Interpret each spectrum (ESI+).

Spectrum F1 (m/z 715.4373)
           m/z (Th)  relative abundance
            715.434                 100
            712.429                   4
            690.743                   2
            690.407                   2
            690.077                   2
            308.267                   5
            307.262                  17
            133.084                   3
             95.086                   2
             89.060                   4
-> By mass alone: 95.086 C7H11+, 89.060 C4H9O2+. Observed at 391 s.

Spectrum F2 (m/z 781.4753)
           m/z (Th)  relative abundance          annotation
            781.473                 100
            778.467                   3
            715.936                   1
            715.434                   3
            308.266                   4
            307.263                  19         C20H35O2+
            263.237                   1          C18H31O+
            177.112                   3          C8H17O4+
            133.085                   4          C6H13O3+
             89.060                   2           C4H9O2+
-> Best ion formula, uncertain: C42H69O13+. This scan alone may not settle the call. Confidence 0.68. Observed at 392 s.
Structure candidates for C42H68O13 [M+H]+, most likely first: Saikosaponin A, CC1OC(OC2CCC3(C)C(CCC4(C)C3C=CC35OCC6(CCC(C)(C)CC63)C(O)CC45C)C2(C)CO)C(O)C(OC2OC(CO)C(O)C(O)C2O)C1O (0.30); other (0.70)

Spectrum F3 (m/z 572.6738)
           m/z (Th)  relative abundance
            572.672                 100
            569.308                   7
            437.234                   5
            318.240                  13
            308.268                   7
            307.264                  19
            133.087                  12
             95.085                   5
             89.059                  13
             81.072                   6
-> By mass alone: 95.085 C7H11+, 89.059 C4H9O2+. Observed at 393 s.

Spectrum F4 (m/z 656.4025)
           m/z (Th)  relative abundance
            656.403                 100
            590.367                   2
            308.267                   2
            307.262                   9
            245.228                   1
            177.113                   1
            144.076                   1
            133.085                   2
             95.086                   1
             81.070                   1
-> By mass alone: 144.076 C5H10N3O2+, 95.086 C7H11+, 81.070 C6H9+. Observed at 403 s.

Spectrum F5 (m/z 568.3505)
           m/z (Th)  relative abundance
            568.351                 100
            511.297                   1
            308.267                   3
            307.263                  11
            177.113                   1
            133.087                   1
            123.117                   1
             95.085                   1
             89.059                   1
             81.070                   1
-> By mass alone: 123.117 C9H15+, 95.085 C7H11+, 81.070 C6H9+. Observed at 404 s.

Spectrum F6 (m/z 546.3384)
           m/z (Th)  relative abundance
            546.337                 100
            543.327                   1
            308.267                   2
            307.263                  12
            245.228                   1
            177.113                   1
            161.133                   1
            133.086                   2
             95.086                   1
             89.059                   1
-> By mass alone: 133.086 C6H13O3+. Observed at 404 s.

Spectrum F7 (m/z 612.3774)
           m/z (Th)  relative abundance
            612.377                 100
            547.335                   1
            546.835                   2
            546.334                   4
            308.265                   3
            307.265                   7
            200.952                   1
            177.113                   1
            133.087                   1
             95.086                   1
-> By mass alone: 95.086 C7H11+. Observed at 405 s.

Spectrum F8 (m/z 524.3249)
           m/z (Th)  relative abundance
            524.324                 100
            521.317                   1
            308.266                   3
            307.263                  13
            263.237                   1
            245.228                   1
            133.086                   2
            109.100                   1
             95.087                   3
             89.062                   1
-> By mass alone: 133.086 C6H13O3+. Observed at 405 s.

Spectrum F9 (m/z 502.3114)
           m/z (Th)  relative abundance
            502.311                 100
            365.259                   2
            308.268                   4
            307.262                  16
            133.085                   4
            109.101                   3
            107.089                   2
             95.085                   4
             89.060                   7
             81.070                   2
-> By mass alone: 133.085 C6H13O3+, 109.101 C8H13+, 95.085 C7H11+, 89.060 C4H9O2+, 81.070 C6H9+. Observed at 405 s.

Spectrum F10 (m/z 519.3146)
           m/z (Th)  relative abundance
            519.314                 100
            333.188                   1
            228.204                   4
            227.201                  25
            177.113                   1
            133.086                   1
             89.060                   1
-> Formula candidates: C30H47O5S+ (74% of fragment height). Observed at 412 s.

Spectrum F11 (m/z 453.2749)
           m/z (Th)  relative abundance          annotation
            453.274                 100 C27H37N2O4+ (precursor)
            450.266                   1
            228.204                  10
            227.200                  55         C14H27O2+
            133.086                   2
            109.101                   1
             89.060                   3
-> Tentatively Repaglinide, CCOc1cc(CC(=O)NC(CC(C)C)c2ccccc2N2CCCCC2)ccc1C(=O)O (C27H36N2O4, [M+H]+). This scan alone may not settle the call. Confidence 0.56. Observed at 414 s.
Structure candidates for C27H36N2O4 [M+H]+, most likely first: Repaglinide, CCOc1cc(CC(=O)NC(CC(C)C)c2ccccc2N2CCCCC2)ccc1C(=O)O (0.56); other (0.44)

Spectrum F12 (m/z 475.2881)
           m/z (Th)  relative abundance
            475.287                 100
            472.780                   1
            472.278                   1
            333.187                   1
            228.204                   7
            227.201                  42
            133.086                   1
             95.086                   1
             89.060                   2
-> Formula candidates: C28H43O4S+ (58% of fragment height). Observed at 414 s.

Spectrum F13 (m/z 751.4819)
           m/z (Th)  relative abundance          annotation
            751.482                 100 C36H72NaO14+ (precursor)
            228.204                   1
            227.200                   1         C14H27O2+
-> [M+Na]+ of C36H72O14; a weak lead is CCCCCCCCCCCC(=O)OCCOCCOCCOCCOCCOCCOCCOCCOCCOCCOCCOCCO or something close to it. Confidence 0.58. Observed at 415 s.
Structure candidates for C36H72O14 [M+Na]+, most likely first: CCCCCCCCCCCC(=O)OCCOCCOCCOCCOCCOCCOCCOCCOCCOCCOCCOCCO (0.58); other (0.42)

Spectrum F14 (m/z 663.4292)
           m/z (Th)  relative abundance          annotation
            663.430                 100 C32H64NaO12+ (precursor)
            228.204                   1
            227.200                   1         C14H27O2+
-> [M+Na]+ of C32H64O12; probably CCCCCCCCCCCC(=O)OCCOCCOCCOCCOCCOCCOCCOCCOCCOCCO or a near isomer. Confidence 0.75. Observed at 415 s.
Structure candidates for C32H64O12 [M+Na]+, most likely first: CCCCCCCCCCCC(=O)OCCOCCOCCOCCOCCOCCOCCOCCOCCOCCO (0.75); other (0.25)

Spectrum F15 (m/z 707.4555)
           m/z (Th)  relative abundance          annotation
            707.455                 100 C34H68NaO13+ (precursor)
            575.376                   1      C28H56NaO10+
            228.204                   1
            227.201                   1         C14H27O2+
-> Best ion formula, uncertain: C34H68NaO13+. Confidence 0.55. Observed at 417 s.
Structure candidates for C34H68O13 [M+Na]+, most likely first: CCCCCCCCCCCC(=O)OCCOCCOCCOCCOCCOCCOCCOCCOCCOCCOCCO (0.37); other (0.63)

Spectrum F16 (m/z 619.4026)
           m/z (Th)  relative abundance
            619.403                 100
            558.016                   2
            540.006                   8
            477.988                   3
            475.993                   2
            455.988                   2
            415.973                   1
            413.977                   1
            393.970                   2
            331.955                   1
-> Best ion formula, uncertain: C30H60NaO11+. Observed at 419 s.

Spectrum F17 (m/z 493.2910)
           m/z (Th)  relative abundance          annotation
            493.287                  19 C22H47NaO8P+ (precursor)
            381.166                  14
            364.194                   4
            363.190                  20      C15H33NaO6P+
            265.085                   5
            251.065                 100       C7H17NaO6P+
            227.200                   5         C14H27O2+
            171.098                  27        C7H16NaO3+
            128.954                   4
            120.969                  11          C2H2O4P+
-> C22H47NaO8P+; most likely C22H47O8P as [M+Na]+. No structure assigned. Confidence 0.82. Observed at 422 s.

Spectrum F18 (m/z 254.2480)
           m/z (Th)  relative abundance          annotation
            121.101                  65            C9H13+
            107.086                  60            C8H11+
            100.076                  64          C5H10NO+
             97.102                  84            C7H13+
             97.064                  56            C6H9O+
             95.085                  64            C7H11+
             93.070                  57             C7H9+
             83.086                 100            C6H11+
             81.070                  54             C6H9+
             69.071                  62             C5H9+
-> C16H32NO+; most likely C16H31NO as [M+H]+. No structure assigned. Confidence 0.73. Observed at 434 s.

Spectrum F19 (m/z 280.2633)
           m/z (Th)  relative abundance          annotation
            147.117                  33           C11H15+
            133.101                  40           C10H13+
            119.086                  29            C9H11+
            109.101                  72            C8H13+
            105.070                  37             C8H9+
             97.101                  27            C7H13+
             95.086                 100            C7H11+
             93.070                  28             C7H9+
             83.086                  29            C6H11+
             81.070                  64             C6H9+
-> Tentatively the lipid FA 18:2 amide (C18H33NO, [M+H]+). Confidence 0.56. Observed at 447 s.

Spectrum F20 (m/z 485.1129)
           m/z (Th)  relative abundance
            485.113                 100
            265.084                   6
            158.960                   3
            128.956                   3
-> Best ion formula, uncertain: C23H21F3N2NaO3S+. This ion alone may not settle the call. Observed at 461 s.

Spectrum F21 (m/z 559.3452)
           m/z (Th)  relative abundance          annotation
            559.345                 100 C33H51O5S+ (precursor)
            307.263                   3         C20H35O2+
            109.100                   1
             95.085                   1            C7H11+
             90.977                   1
             81.069                   1             C6H9+
-> Best ion formula, uncertain: C33H51O5S+. Confidence 0.62. Observed at 470 s.

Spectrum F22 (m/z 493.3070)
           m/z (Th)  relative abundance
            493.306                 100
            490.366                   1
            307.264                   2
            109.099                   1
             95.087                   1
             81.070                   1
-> Best ion formula, uncertain: C30H41N2O4+. This scan alone may not settle the call. Observed at 472 s.

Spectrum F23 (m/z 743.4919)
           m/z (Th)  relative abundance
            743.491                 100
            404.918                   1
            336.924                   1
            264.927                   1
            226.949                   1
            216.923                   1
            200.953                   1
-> Composition C38H72NaO12+; not identified further. This ion alone may not settle the call. Observed at 480 s.

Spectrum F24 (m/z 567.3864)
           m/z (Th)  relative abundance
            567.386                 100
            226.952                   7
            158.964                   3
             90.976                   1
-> Best ion formula, uncertain: C30H56NaO8+. This scan alone may not settle the call. Observed at 484 s.

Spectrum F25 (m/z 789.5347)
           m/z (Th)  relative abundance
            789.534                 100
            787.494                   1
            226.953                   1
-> Best ion formula, uncertain: C40H78NaO13+. This ion alone may not settle the call. Observed at 499 s.

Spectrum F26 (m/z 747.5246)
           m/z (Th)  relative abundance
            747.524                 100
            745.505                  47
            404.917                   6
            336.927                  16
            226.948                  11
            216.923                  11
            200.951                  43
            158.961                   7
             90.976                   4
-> Best ion formula, uncertain: C38H76NaO12+. This scan alone may not settle the call. Observed at 529 s.

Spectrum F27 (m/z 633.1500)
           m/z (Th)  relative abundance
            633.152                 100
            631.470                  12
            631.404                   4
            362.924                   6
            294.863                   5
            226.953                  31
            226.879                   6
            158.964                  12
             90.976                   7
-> Best ion formula, uncertain: C33H31Cl2N4O3S+. This scan alone may not settle the call. Confidence 0.69. Observed at 534 s.
Structure candidates for C33H30Cl2N4O3S [M+H]+, most likely first: Cc1cc(C)c(C2C(C#N)=C(N)N(c3ccc(Cl)c([N+](=O)[O-])c3)C3=C2C(=O)CC(C)(C)C3)cc1CSc1ccc(Cl)cc1 (0.08); Cc1cc(CSc2ccc(Cl)cc2)c(C)c(C2C(C#N)=C(N)N(c3cc([N+](=O)[O-])ccc3Cl)C3=C2C(=O)CC(C)(C)C3)c1 (0.04); Cc1cc(C)c(C2C(C#N)=C(N)N(c3cc([N+](=O)[O-])ccc3Cl)C3=C2C(=O)CC(C)(C)C3)cc1CSc1ccc(Cl)cc1 (0.04); Cc1cc(C)c(C2C(C#N)=C(N)N(c3ccc(Cl)cc3[N+](=O)[O-])C3=C2C(=O)CC(C)(C)C3)cc1CSc1ccc(Cl)cc1 (0.03); Cc1cc(CSc2ccc(Cl)cc2)c(C)c(C2C(C#N)=C(N)N(c3ccc(Cl)c([N+](=O)[O-])c3)C3=C2C(=O)CC(C)(C)C3)c1 (0.03); other (0.78)

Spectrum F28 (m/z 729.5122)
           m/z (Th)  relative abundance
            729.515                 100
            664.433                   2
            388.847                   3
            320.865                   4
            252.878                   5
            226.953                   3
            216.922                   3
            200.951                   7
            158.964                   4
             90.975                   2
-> Best ion formula, uncertain: C38H74NaO11+. This ion alone may not settle the call. Observed at 534 s.

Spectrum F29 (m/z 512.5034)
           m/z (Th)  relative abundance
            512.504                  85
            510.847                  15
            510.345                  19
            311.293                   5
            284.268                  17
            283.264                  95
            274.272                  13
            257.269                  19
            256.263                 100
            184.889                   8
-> Composition C32H66NO3+; not identified further. This scan alone may not settle the call. Observed at 542 s.

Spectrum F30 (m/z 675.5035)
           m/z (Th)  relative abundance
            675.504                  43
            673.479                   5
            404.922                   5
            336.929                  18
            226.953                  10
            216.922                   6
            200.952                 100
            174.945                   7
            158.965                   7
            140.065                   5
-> Likely inorganic or metal-containing ion. Confidence 0.80. Observed at 542 s.

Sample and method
Source given for the study: Marine Sediment
Instrument: impact
Study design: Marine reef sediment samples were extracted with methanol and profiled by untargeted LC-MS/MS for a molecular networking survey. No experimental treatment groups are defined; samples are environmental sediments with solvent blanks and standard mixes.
Run details: method: C18 RP-UHPLC, positive mode, Bruker maXis Impact; extract: 50% methanol; material: marine reef sediment
Project: SEED Sediment Samples Dec 2018
